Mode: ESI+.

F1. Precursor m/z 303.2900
moz: 85.0974, intensity: 24.9
moz: 89.0571, intensity: 27.6
moz: 107.0695, intensity: 100.0, ion: C4H11O3+ (loss of C14H28)
moz: 225.2580, intensity: 21.0, ion: C16H33+ (loss of C2H6O3)
Likely formula C18H38O3 ([M+H]+, ion C18H39O3+). A better scan would help confirm this. Confidence 0.86. RT 7.3 min.
Chance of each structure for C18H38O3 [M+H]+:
  36% 2-(2-tetradecoxyethoxy)ethanol, CCCCCCCCCCCCCCOCCOCCO
  64% not listed

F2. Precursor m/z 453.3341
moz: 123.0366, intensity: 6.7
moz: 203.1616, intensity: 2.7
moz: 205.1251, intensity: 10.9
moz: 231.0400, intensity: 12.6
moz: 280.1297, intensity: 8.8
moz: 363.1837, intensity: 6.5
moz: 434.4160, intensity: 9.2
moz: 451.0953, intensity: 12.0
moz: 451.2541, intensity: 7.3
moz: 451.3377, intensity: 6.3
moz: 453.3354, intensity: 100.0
Best ion formula, uncertain: C30H45O3+. A better scan would help confirm this. RT 7.9 min.

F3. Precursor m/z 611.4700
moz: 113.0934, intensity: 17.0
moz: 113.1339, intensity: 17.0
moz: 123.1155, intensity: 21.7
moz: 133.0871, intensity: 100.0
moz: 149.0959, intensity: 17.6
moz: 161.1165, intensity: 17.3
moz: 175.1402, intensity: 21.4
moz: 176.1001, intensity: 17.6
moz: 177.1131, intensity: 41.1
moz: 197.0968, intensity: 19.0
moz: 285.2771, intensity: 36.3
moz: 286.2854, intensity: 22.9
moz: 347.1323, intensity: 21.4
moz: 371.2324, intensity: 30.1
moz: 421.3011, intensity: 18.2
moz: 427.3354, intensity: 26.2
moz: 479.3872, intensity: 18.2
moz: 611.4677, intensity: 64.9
Best ion formula, uncertain: C32H67O10+. RT 7.2 min.

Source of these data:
Sample origin: Homo sapiens
Acquired on: maXis
Preparation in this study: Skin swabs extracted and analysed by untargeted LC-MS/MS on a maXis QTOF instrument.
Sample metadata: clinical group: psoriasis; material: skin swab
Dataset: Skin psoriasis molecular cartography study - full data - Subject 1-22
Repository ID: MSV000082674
